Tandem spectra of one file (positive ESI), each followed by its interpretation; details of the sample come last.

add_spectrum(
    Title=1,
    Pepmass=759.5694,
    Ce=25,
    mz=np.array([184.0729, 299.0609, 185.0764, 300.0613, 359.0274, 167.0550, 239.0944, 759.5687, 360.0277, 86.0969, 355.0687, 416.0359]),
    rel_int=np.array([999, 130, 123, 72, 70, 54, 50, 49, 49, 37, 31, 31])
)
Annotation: Probably PC 34:2, C42H80NO8P, as [M+H]+. The selected precursor is its M+1 isotope peak. RT 11.9 min.

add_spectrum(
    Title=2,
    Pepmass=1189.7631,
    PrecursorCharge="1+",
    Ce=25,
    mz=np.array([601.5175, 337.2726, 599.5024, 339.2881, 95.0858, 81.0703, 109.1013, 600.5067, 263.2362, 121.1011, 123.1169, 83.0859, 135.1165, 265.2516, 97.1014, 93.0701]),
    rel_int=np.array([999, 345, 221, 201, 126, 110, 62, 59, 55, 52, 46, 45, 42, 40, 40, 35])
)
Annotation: By mass alone: 121.1011 C9H13+, 109.1013 C8H13+, 95.0858 C7H11+, 81.0703 C6H9+. RT 11.8 min.

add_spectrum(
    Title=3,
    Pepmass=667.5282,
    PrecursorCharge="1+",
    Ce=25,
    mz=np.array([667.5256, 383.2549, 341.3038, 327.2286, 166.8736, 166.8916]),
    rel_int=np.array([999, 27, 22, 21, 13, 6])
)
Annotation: Tentative composition C41H72NaO5+. RT 11.9 min.
Assigned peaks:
  327.2286: C20H32NaO2+
  383.2549: C23H36NaO3+
  667.5256: precursor

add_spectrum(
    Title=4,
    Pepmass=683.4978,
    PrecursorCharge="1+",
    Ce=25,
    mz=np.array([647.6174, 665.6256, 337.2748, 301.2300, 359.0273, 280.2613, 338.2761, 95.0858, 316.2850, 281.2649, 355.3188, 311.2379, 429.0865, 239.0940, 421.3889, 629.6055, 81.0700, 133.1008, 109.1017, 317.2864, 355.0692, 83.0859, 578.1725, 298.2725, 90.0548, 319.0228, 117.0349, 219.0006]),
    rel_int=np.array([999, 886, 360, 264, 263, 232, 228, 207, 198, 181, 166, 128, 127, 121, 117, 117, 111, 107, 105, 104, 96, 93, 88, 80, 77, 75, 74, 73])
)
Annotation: Tentative composition C41H72KO5+. This ion alone may not settle the call. Some main peaks are unassigned, so the spectrum may be mixed. RT 11.9 min.

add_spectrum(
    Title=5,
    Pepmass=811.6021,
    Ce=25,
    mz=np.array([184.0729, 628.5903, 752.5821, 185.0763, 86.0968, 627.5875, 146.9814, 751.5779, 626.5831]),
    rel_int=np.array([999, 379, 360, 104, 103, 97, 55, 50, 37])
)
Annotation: [M+H]+ of PC 38:4, C46H84NO8P. The selected precursor is its M+1 isotope peak. RT 11.9 min.

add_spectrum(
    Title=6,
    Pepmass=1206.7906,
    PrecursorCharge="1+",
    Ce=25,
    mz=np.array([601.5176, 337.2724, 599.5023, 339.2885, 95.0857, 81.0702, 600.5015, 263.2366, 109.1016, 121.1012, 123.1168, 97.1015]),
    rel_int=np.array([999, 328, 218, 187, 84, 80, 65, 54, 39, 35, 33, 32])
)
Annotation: Tentative composition C63H118NO16P2+. Some main peaks are unassigned, so the spectrum may be mixed. RT 11.9 min.

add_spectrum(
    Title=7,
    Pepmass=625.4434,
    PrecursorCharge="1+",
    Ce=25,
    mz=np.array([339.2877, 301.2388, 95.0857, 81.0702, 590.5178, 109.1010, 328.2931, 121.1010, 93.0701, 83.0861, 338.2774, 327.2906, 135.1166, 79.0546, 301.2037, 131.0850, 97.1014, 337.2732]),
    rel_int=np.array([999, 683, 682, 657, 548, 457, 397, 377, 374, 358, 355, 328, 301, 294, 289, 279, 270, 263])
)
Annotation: [M+Na]+ of C37H62O6; a weak lead is 1-O,4-O-didecyl 2-O-octyl benzene-1,2,4-tricarboxylate, CCCCCCCCCCOC(=O)c1ccc(C(=O)OCCCCCCCCCC)c(C(=O)OCCCCCCCC)c1 or something close to it. Likely class: Benzene and substituted derivatives. This ion alone may not settle the call. RT 11.9 min.
Assigned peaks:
  79.0546: C6H7+
  81.0702: C6H9+
  83.0861: C6H11+
  93.0701: C7H9+
  95.0857: C7H11+
  97.1014: C7H13+
  109.1010: C8H13+
  121.1010: C9H13+
  131.0850: C10H11+
  135.1166: C10H15+
  301.2388: C17H33O4+
  327.2906: C20H39O3+
  339.2877: C19H40NaO3+

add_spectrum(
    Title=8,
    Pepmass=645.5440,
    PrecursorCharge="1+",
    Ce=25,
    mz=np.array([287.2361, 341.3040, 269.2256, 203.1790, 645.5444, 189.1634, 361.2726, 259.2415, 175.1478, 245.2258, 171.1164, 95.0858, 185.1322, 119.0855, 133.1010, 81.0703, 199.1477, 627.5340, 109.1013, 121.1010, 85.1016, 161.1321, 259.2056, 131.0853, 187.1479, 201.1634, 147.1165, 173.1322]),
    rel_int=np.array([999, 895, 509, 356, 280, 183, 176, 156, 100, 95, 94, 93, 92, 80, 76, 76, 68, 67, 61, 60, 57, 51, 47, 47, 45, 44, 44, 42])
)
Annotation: Composition C41H73O5+; not identified further. RT 11.9 min.

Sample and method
Instrument: Thermo Q Exactive Plus Orbitrap
Sample metadata: method: positive mode, reversed phase C18; run type: pooled QC; material: Liver; chromatography: Reversed phase; ACQUITY UPLC CSH C18 (100 x 2.1mm,1.7um)
Project: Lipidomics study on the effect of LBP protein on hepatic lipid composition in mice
